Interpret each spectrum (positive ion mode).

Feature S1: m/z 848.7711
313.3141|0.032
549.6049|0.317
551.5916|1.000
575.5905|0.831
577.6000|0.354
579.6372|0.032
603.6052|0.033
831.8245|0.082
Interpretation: Ion formula C53H102NO6+; adduct and structure open. This scan alone may not settle the call. Some main peaks are unassigned, so the spectrum may be mixed. Observed at 1676 s.

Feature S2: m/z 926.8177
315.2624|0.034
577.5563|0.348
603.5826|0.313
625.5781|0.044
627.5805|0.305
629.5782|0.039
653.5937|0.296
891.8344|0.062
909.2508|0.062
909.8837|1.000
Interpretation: Tentative composition C59H108NO6+. Observed at 1680 s.

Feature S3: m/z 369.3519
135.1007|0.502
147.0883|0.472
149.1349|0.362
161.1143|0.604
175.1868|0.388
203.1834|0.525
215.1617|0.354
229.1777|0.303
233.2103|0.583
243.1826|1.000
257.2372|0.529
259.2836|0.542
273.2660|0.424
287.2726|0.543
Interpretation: Tentative composition C27H45+. This scan alone may not settle the call. Some main peaks are unassigned, so the spectrum may be mixed. Observed at 1682 s.

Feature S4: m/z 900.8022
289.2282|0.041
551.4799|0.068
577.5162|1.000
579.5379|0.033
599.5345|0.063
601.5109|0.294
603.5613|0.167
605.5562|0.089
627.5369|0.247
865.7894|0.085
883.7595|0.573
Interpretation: Tentative composition C57H106NO6+. Observed at 1683 s.

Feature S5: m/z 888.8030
575.5256|0.110 (C34H71O6+)
577.5580|0.086 (C38H73O3+)
587.5735|0.085
589.5781|0.979
591.5547|0.816
601.5767|1.000 (C37H77O5+)
603.5592|0.292 (C36H75O6+)
615.5636|0.229
617.5699|0.031
853.8137|0.105
871.8211|0.804
Interpretation: Tentative composition C56H106NO6+. Observed at 1684 s.

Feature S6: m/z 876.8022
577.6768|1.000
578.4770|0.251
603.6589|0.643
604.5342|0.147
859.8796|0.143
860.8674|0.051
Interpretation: Ion formula C55H106NO6+; adduct and structure open. This scan alone may not settle the call. Observed at 1686 s.

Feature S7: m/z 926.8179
269.2201|0.033
287.2756|0.088
603.6971|0.053
605.6119|1.000
625.5928|0.229 (C43H77O2+)
627.5743|0.227 (C42H75O3+)
909.8561|0.521
Interpretation: Tentative composition C59H108NO6+. Observed at 1688 s.

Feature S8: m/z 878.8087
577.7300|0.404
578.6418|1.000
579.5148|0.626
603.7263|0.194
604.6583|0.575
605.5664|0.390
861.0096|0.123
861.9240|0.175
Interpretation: Tentative composition C55H106NO6+. What was isolated is the M+2 isotope of that ion. Observed at 1689 s.

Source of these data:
MS platform: LTQ Velos ETD
This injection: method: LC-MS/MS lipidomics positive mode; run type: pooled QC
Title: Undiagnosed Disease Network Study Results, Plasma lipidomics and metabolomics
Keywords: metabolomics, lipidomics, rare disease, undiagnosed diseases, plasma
